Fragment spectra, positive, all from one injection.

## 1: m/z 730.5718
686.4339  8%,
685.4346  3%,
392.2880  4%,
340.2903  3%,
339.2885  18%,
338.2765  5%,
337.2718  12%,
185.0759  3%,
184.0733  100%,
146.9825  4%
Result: A weak lead: PE O-36:2, C41H80NO7P, [M+H]+. This scan alone may not settle the call. It comes off at 786 s.
Peak assignments: 339.2885: C21H39O3+ | 337.2718: C21H37O3+

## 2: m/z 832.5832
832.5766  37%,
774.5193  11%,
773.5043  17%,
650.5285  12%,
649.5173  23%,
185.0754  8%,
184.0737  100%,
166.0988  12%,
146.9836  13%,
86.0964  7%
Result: Tentative composition C46H84NNaO8P+. Likely class: Glycerophospholipids. It comes off at 786 s.
Peak assignments: 832.5766: C46H84NNaO8P+ precursor | 774.5193: C43H76NaO8P+• | 146.9836: C4H4O4P+ | 86.0964: C5H12N+

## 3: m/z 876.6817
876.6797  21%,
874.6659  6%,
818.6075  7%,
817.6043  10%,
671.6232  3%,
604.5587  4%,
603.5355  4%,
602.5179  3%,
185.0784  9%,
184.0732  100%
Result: C52H95NO7P+; most likely C52H94NO7P as [M+H]+. No structure assigned. It comes off at 793 s.
Peak assignments: 876.6797: C52H95NO7P+ precursor | 818.6075: C48H85NO7P+ (C4H10 lost) | 603.5355: C39H71O4+

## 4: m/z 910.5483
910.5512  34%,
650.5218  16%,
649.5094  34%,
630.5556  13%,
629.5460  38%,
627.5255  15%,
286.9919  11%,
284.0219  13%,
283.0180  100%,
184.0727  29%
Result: A weak lead: PI 38:4, C47H83O13P, [M+Na]+. The selected precursor is its M+1 isotope peak. It comes off at 798 s.

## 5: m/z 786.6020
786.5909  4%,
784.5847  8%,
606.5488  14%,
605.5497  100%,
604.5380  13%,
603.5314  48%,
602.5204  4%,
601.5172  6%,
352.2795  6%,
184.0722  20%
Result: Tentative composition C44H85NO8P+. This scan alone may not settle the call. It comes off at 810 s.
Peak assignments: 786.5909: C44H85NO8P+ precursor | 605.5497: C39H73O4+ | 603.5314: C39H71O4+ | 601.5172: C39H69O4+

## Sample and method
Species: Homo sapiens
Acquired on: maXis
Sample metadata: method: Bruker maXis Impact II, C18 reversed-phase LC-MS/MS; extract: ethyl acetate and methanol; clinical group: cystic fibrosis; material: sputum
Data set: Longitudinal CF Sputum Samples
Keywords: Cystic Fibrosis
